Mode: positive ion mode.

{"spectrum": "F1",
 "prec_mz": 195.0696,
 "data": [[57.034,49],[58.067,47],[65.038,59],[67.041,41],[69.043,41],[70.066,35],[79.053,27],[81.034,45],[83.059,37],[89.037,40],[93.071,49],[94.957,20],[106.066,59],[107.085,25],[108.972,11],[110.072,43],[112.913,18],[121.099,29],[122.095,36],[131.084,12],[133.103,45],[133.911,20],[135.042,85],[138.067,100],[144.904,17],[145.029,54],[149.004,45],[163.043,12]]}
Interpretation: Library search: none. No confident formula. Losses from the precursor: CH4O to 163.043. Low-mass fragments fit 107.085 C8H11+, 106.066 C7H8N+, 65.038 C5H5+, 57.034 C3H5O+.

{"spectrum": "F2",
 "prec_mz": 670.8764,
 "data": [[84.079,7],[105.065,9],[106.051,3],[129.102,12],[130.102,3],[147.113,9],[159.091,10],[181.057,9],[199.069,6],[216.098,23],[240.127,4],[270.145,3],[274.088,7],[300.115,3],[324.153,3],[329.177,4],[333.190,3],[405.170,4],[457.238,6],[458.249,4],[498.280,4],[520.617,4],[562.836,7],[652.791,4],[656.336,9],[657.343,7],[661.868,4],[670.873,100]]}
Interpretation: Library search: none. No confident formula. Low-mass fragments fit 159.091 C10H11N2+, 105.065 C3H9N2O2+. Commonly read as 159.091 (tryptophan immonium), though other structures fit.

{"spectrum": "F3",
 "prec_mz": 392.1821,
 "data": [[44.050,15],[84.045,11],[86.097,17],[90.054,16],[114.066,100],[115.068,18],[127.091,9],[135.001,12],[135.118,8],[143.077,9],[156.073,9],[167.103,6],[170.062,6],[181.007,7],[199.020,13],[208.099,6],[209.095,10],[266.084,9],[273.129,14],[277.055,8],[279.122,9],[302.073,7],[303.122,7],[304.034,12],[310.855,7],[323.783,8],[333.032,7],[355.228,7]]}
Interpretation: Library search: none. No confident formula. Low-mass fragments fit 135.118 C10H15+, 90.054 C3H8NO2+, 86.097 C5H12N+, 84.045 C4H6NO+, 44.050 C2H6N+. Commonly read as 86.097 (leucine or isoleucine immonium), though other structures fit.

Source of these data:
Sample origin: Homo sapiens
MS platform: 6545 Q-TOF LC/MS
Dataset: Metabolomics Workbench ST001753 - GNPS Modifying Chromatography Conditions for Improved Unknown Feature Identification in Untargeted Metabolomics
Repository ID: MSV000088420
